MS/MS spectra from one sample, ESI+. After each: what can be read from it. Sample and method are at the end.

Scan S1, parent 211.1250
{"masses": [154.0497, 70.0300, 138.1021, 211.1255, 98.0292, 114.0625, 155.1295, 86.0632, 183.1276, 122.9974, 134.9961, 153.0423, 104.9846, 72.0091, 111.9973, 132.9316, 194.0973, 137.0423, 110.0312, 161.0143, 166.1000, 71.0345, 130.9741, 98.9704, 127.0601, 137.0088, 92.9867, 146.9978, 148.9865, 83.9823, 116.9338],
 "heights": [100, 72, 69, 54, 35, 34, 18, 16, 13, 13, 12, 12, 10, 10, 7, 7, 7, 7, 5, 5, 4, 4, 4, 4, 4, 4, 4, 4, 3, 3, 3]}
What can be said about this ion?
Formula: undetermined. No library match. tR 0.0 min.

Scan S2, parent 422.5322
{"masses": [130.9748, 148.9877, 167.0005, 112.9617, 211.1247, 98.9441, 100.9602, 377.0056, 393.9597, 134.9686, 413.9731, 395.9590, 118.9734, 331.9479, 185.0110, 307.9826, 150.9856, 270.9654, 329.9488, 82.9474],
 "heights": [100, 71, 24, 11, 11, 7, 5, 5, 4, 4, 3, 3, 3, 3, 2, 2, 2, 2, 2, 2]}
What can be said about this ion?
Reads as inorganic or metal-containing ion. tR 0.1 min.

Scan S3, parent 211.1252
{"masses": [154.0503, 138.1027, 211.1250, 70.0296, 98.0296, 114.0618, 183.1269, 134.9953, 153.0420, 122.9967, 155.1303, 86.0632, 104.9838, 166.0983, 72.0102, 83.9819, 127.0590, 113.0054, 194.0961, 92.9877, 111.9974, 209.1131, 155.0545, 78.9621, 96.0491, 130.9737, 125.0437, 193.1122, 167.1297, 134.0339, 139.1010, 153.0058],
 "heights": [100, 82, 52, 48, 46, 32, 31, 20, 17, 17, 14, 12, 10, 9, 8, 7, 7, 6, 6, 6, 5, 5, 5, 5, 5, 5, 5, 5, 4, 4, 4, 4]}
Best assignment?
Formula: undetermined. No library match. tR 0.1 min.

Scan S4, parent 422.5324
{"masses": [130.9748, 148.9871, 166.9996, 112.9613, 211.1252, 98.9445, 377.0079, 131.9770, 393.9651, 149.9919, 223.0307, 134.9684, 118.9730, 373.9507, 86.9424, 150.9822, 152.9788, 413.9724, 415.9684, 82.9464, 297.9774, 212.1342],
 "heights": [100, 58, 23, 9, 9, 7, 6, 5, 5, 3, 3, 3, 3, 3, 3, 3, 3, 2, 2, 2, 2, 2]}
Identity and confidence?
Reads as inorganic or metal-containing ion. tR 0.1 min.

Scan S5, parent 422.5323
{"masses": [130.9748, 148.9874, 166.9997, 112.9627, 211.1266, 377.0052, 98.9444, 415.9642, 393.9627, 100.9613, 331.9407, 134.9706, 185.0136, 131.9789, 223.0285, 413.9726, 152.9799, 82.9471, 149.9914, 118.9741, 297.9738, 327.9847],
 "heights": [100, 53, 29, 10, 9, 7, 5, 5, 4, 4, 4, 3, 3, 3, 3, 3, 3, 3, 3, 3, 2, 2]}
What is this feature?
Reads as inorganic or metal-containing ion. tR 0.1 min.

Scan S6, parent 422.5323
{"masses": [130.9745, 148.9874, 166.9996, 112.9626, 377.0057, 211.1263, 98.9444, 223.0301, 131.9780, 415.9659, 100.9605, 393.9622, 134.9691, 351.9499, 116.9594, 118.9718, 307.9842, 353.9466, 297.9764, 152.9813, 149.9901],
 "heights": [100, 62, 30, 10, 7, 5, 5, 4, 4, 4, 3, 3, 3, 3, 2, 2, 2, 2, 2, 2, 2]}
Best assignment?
Reads as inorganic or metal-containing ion. tR 0.1 min.

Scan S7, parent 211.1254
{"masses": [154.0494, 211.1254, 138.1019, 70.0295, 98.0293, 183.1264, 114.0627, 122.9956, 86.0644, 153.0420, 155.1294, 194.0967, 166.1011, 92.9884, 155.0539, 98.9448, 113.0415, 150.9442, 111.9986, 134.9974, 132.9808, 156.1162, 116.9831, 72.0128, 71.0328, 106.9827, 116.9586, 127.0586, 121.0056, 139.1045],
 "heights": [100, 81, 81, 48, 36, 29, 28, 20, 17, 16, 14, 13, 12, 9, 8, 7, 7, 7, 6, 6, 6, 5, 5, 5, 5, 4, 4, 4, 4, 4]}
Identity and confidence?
Formula: undetermined. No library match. tR 0.1 min.

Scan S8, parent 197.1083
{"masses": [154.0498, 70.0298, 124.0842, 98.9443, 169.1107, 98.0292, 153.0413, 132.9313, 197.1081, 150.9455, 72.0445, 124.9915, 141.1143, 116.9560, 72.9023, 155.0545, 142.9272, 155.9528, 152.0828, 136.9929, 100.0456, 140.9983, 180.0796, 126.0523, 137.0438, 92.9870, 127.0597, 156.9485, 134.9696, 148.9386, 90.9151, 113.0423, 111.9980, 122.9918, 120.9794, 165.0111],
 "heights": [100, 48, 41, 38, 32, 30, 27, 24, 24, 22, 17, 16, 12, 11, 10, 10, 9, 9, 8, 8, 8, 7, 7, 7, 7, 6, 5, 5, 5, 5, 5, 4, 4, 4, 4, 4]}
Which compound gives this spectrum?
Formula: undetermined. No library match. tR 0.2 min.

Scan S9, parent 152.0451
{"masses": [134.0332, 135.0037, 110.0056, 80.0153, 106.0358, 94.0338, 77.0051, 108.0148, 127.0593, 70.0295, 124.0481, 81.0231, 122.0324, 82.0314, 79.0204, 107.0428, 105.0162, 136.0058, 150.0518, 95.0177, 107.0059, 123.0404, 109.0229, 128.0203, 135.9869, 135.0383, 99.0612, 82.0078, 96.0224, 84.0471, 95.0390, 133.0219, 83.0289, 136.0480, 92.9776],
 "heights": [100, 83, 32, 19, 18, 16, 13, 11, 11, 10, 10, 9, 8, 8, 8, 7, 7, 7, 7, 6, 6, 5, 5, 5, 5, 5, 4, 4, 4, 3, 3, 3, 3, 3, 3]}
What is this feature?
Ion formula probably C6H6N3O2+. This scan alone may not settle the call. Much of the strong signal is not assigned to this ion. tR 0.3 min.

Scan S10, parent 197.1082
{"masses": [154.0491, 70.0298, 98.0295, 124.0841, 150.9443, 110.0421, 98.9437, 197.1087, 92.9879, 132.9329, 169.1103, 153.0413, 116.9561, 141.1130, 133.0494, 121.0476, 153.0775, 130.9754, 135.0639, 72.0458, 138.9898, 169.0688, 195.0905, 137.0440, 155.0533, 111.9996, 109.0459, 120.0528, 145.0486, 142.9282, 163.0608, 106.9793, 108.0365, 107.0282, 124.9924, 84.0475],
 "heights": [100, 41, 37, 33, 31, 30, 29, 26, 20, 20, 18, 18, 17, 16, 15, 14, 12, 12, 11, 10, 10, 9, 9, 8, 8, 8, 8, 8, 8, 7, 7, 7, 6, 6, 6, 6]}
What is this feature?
Formula: undetermined. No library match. tR 0.5 min.

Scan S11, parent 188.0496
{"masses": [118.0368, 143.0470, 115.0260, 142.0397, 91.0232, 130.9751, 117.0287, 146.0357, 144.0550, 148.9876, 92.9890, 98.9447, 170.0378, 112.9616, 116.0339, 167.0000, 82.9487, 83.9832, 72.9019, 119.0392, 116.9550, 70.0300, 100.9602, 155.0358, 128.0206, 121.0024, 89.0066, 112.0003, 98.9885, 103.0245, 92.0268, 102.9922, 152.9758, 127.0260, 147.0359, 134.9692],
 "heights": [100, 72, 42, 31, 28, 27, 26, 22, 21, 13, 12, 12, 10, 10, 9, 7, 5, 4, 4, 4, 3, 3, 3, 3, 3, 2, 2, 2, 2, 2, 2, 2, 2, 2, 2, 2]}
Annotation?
Precursor loses H2O to 170.0378. Formula: undetermined. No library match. tR 0.5 min.

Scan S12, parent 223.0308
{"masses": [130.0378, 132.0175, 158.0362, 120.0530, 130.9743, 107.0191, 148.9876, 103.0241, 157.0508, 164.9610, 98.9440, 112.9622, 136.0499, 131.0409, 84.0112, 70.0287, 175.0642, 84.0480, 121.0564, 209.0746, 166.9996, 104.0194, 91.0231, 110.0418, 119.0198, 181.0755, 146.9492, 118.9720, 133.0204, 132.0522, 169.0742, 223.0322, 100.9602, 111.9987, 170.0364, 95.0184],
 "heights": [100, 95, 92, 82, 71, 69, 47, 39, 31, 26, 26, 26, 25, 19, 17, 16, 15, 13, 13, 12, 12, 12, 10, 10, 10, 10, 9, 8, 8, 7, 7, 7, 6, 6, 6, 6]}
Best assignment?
Low-mass fragments fit 70.0287 C3H4NO+. Formula: undetermined. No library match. tR 0.5 min.

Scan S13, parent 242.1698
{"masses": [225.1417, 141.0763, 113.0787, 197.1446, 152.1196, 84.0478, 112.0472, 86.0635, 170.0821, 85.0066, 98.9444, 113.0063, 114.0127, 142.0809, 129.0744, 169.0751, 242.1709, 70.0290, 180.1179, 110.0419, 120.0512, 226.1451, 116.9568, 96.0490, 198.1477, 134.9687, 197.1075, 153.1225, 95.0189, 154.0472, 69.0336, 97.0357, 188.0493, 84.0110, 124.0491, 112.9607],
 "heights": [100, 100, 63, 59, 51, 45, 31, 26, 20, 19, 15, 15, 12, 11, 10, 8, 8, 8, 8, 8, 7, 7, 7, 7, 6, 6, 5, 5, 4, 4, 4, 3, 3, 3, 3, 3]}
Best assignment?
Precursor loses NH3 to 225.1417. Formula: undetermined. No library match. tR 0.7 min.

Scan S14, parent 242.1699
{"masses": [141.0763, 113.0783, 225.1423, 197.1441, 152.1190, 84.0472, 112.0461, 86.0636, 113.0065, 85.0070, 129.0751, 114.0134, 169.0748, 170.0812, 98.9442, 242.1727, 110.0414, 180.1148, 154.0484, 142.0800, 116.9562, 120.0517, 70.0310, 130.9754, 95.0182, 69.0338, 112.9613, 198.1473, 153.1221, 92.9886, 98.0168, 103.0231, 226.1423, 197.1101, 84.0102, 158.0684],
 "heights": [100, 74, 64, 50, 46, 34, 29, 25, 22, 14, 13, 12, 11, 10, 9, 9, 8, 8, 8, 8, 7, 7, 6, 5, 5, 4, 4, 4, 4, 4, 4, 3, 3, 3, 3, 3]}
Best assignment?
Precursor loses NH3 to 225.1423. Formula: undetermined. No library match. tR 0.7 min.

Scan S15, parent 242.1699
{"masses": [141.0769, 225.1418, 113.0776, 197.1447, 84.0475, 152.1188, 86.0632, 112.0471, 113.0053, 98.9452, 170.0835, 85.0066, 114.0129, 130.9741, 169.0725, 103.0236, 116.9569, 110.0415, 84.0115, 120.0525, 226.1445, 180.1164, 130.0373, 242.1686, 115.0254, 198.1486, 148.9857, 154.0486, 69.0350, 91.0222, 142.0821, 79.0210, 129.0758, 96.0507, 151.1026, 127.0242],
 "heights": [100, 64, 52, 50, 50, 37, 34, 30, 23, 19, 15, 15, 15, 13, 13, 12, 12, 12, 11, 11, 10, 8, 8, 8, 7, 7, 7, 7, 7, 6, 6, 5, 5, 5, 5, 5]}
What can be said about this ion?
Precursor loses NH3 to 225.1418. Formula: undetermined. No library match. tR 0.8 min.

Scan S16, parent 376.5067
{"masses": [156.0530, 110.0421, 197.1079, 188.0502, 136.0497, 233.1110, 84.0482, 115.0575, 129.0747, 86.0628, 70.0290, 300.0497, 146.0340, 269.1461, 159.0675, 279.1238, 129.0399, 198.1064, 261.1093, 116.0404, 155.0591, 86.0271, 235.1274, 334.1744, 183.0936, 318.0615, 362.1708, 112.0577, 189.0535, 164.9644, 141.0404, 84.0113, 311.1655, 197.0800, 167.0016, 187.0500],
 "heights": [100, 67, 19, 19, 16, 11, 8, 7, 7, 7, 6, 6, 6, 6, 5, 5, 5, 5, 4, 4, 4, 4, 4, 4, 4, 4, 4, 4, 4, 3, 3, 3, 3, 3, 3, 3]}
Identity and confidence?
Reads as inorganic or metal-containing ion. This scan alone may not settle the call. tR 0.8 min.

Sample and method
Species: Propionibacterium sp.
Instrument: impact HD
Run details: setting: human skin isolate; extract: SPE HLB, 100% MeOH elution; medium: TSB; material: culture extract of skin isolate
Title: Human Skin Microbiome Isolates
